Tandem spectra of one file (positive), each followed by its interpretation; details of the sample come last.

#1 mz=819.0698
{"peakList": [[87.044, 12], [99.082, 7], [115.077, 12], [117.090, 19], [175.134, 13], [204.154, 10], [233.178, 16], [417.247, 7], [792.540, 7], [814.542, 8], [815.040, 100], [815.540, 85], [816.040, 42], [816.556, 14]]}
Low-mass fragments fit 87.044 C4H7O2+. No confident formula. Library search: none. tR 9.0 min.

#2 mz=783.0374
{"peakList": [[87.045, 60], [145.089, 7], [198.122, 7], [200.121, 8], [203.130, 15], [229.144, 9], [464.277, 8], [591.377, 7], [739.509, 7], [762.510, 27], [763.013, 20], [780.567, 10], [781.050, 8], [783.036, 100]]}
Low-mass fragments fit 87.045 C4H7O2+. No confident formula. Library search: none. tR 8.9 min.

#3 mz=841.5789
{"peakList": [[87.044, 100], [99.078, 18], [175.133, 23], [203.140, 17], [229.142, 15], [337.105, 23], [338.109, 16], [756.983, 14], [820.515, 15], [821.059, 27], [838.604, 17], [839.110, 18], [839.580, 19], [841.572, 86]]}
Low-mass fragments fit 87.044 C4H7O2+. No confident formula. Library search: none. tR 9.2 min.

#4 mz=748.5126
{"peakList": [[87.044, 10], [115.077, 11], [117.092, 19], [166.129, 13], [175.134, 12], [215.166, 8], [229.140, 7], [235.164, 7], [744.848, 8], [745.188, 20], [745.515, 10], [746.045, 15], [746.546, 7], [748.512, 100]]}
Low-mass fragments fit 87.044 C4H7O2+. No confident formula. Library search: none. tR 9.1 min.

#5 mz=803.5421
{"peakList": [[81.032, 22], [87.045, 100, "C4H7O2+"], [117.090, 17, "C6H13O2+"], [145.086, 13, "C7H13O3+"], [175.133, 16, "C9H19O3+"], [200.125, 36], [203.128, 24, "C10H19O4+"], [229.142, 27], [235.165, 10], [261.172, 19], [285.207, 11, "C16H29O4+"], [291.217, 10, "C15H31O5+"], [475.287, 10], [801.589, 14]]}
Best ion formula, uncertain: C48H76NaO8+. A better scan would help confirm this. Estimated probability 0.74. tR 9.1 min.

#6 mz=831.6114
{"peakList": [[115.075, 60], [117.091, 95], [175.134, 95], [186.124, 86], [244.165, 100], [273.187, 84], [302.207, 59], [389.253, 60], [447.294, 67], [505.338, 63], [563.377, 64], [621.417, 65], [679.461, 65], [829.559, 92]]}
Low-mass fragments fit 117.091 C6H13O2+, 115.075 C6H11O2+. No confident formula. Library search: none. tR 9.0 min.

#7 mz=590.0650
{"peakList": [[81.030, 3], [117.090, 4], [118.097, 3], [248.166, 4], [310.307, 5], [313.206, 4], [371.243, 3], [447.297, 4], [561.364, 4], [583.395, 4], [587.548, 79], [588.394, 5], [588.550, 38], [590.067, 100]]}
Likely inorganic or metal-containing ion. A better scan would help confirm this. Estimated probability 0.78. tR 9.1 min.

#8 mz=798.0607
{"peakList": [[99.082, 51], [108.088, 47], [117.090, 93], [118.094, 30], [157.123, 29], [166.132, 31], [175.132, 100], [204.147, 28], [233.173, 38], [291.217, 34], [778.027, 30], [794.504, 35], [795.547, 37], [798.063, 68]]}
No confident formula. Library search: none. tR 8.8 min.

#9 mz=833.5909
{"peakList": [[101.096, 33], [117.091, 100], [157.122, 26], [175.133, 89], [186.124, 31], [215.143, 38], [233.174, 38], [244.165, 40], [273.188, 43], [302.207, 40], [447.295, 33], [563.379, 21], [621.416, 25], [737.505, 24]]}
Low-mass fragments fit 157.122 C9H17O2+, 117.091 C6H13O2+. No confident formula. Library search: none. tR 8.9 min.

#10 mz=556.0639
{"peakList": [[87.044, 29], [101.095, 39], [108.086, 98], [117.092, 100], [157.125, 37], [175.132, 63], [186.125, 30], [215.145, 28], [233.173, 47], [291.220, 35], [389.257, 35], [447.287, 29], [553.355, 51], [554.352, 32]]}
Low-mass fragments fit 87.044 C4H7O2+. No confident formula. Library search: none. tR 9.0 min.

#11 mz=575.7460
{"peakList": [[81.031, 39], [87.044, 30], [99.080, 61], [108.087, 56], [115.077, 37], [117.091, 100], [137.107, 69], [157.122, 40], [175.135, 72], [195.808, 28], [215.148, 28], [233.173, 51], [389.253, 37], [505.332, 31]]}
Low-mass fragments fit 137.107 C8H13N2+, 117.091 C6H13O2+, 99.080 C6H11O+, 87.044 C4H7O2+. No confident formula. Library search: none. tR 9.1 min.

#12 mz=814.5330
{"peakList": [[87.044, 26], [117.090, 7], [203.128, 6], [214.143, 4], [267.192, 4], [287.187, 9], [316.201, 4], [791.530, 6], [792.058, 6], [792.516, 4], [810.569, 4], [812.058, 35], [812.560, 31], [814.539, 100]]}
Low-mass fragments fit 87.044 C4H7O2+. No confident formula. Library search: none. tR 9.0 min.

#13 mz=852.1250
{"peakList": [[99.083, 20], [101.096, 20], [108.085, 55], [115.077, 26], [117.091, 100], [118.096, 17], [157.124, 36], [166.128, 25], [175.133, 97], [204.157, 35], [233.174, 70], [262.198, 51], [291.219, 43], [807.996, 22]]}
Low-mass fragments fit 117.091 C6H13O2+, 101.096 C6H13O+. No confident formula. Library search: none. tR 9.1 min.

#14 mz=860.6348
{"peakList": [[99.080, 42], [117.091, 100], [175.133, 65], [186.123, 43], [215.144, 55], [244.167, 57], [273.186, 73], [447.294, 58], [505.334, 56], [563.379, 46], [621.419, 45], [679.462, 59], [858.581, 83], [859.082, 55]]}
Low-mass fragments fit 117.091 C6H13O2+, 99.080 C6H11O+. No confident formula. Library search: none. tR 9.2 min.

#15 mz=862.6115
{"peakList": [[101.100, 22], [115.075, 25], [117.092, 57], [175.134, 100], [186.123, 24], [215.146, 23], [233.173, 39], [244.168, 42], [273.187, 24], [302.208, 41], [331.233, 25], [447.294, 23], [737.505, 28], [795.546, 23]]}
Low-mass fragments fit 115.075 C6H11O2+. No confident formula. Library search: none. tR 9.1 min.

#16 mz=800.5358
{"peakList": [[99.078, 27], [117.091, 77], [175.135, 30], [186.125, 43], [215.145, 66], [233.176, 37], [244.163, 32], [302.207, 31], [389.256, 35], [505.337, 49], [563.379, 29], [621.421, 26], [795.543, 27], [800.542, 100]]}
Low-mass fragments fit 117.091 C6H13O2+. No confident formula. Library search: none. tR 8.8 min.

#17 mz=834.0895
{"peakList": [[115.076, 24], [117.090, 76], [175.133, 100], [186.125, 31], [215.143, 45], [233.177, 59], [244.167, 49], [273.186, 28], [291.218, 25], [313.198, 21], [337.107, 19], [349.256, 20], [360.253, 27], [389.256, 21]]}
Low-mass fragments fit 115.076 C6H11O2+. No confident formula. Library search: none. tR 8.9 min.

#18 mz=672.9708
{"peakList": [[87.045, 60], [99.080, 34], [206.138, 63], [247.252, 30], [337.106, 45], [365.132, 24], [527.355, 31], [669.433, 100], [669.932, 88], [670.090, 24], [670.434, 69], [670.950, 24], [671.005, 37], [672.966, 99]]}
Low-mass fragments fit 99.080 C6H11O+, 87.045 C4H7O2+. No confident formula. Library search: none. tR 8.8 min.

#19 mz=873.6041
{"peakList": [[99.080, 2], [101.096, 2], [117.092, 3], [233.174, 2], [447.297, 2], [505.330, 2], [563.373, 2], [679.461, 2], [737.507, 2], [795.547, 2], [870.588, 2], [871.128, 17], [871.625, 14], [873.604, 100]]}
Low-mass fragments fit 101.096 C6H13O+, 99.080 C6H11O+. No confident formula. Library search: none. tR 9.1 min.

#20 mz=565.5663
{"peakList": [[281.295, 11, "C18H37N2+"], [282.280, 57, "C18H36NO+"], [283.282, 12], [299.306, 12, "C18H39N2O+"], [300.310, 2], [309.326, 11, "C20H41N2+"], [310.312, 60], [311.315, 13], [312.318, 1], [327.337, 14, "C20H43N2O+"], [328.341, 3], [565.568, 100, "C36H73N2O2+ precursor"]]}
The ion is C36H73N2O2+. Class: Fatty Acyls. Estimated probability 1.00. tR 9.0 min.

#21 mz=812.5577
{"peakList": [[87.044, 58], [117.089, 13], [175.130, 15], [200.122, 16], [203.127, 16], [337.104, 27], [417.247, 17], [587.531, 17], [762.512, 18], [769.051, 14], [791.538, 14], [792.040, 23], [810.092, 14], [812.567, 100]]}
Low-mass fragments fit 87.044 C4H7O2+. No confident formula. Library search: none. tR 9.0 min.

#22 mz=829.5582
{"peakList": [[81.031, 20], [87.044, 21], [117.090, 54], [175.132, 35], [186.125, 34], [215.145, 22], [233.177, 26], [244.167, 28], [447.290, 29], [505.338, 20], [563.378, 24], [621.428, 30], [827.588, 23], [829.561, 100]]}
Low-mass fragments fit 87.044 C4H7O2+. No confident formula. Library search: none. tR 9.0 min.

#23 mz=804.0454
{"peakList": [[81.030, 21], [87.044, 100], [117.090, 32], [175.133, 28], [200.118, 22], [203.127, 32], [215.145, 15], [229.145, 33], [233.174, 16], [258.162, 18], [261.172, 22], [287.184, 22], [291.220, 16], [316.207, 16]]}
Low-mass fragments fit 87.044 C4H7O2+. No confident formula. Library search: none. tR 9.0 min.

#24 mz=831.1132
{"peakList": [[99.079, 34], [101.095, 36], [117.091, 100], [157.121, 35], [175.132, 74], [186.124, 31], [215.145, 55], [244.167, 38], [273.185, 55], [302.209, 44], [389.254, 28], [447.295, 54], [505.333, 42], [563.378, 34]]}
Low-mass fragments fit 117.091 C6H13O2+. No confident formula. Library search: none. tR 8.9 min.

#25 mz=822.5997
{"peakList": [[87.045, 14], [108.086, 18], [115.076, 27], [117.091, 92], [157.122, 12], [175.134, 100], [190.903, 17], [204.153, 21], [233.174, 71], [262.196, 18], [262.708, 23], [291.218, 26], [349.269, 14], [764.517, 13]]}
Low-mass fragments fit 157.122 C9H17O2+, 117.091 C6H13O2+, 115.076 C6H11O2+. No confident formula. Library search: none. tR 8.9 min.

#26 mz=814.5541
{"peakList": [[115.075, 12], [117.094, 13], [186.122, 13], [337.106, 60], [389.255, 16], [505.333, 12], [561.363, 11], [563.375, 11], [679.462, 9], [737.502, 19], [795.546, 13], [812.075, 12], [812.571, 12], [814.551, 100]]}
Low-mass fragments fit 115.075 C6H11O2+. No confident formula. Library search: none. tR 8.8 min.

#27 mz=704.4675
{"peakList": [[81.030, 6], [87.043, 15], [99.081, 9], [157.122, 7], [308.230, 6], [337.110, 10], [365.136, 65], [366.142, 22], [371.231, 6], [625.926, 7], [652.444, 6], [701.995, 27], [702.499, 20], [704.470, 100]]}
Low-mass fragments fit 157.122 C9H17O2+, 99.081 C6H11O+. No confident formula. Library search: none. tR 9.0 min.

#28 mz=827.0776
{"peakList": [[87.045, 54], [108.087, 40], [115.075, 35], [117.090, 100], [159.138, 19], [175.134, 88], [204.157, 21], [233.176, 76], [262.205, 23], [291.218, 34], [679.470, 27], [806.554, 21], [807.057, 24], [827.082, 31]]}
Low-mass fragments fit 159.138 C9H19O2+, 115.075 C6H11O2+, 87.045 C4H7O2+. No confident formula. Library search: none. tR 9.0 min.

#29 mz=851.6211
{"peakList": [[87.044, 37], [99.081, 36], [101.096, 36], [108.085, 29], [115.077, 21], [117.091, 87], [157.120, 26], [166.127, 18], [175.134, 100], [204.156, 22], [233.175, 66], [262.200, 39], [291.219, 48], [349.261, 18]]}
Low-mass fragments fit 117.091 C6H13O2+, 101.096 C6H13O+, 99.081 C6H11O+, 87.044 C4H7O2+. No confident formula. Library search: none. tR 9.1 min.

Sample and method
Organism: Homo sapiens
Mass spectrometer: maXis
Material: feces
Dataset: Danone fermentation study
MassIVE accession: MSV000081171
